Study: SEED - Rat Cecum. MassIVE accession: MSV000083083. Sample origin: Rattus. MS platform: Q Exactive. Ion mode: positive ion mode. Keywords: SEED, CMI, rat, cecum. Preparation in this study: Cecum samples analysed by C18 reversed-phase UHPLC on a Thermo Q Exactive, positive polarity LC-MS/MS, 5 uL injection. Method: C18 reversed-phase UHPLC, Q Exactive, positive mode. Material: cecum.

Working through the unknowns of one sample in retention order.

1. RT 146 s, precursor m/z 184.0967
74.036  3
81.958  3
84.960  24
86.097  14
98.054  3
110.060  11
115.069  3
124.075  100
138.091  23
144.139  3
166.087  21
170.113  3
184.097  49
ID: C9H14NO3+; most likely C9H13NO3 as [M+H]+. No structure assigned. Estimated probability 0.89.
Possible structures for C9H13NO3 [M+H]+ (probability): CC1(C)OC(=O)C2C(=O)NCCC21: 7% | O=C(O)CC12CCCN1C(=O)CC2 (in silico): 4% | not listed: 89%

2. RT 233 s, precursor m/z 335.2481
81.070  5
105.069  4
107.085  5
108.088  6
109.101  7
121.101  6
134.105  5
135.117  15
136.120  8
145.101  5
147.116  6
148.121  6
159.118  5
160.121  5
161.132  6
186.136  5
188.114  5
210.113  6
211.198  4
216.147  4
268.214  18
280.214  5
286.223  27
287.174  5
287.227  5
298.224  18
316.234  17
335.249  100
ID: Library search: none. No confident formula. Low-mass fragments fit 147.116 C11H15+, 135.117 C10H15+, 109.101 C8H13+.

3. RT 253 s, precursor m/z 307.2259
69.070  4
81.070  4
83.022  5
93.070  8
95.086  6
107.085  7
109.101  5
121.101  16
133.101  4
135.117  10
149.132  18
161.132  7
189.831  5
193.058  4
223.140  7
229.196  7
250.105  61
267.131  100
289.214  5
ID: Best ion formula, uncertain: C19H31O3+. Much of the strong signal is not assigned to this ion.

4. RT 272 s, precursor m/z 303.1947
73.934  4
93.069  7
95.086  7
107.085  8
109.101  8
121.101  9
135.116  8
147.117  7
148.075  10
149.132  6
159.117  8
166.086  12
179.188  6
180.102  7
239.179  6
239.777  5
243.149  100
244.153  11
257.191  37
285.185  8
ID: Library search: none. No confident formula. Mass differences fit CH2O2 to 257.191. Low-mass fragments fit 159.117 C12H15+, 121.101 C9H13+, 107.085 C8H11+.
